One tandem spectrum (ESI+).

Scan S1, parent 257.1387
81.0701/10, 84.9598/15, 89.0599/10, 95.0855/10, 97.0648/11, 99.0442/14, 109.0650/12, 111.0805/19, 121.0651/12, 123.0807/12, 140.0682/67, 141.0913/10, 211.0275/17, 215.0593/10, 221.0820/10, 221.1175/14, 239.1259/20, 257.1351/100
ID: Mass differences fit 2 H2O to 221.1175, C6H10O4 to 111.0805, C6H10O5 to 95.0855. By mass alone: 141.0913 C8H13O2+, 121.0651 C8H9O+, 109.0650 C7H9O+, 95.0855 C7H11+, 89.0599 C4H9O2+, 81.0701 C6H9+. Retention time: 68 s.

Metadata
Organism: Homo sapiens
Instrument: Q Exactive
Preparation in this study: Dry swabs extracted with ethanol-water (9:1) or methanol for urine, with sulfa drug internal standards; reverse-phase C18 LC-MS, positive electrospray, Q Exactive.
Sample metadata: material: vagina; extract: ethanol-water (9:1); clinical group: healthy; method: C18 positive ESI, Q Exactive
Project: Amerindians UrbanizationGradient
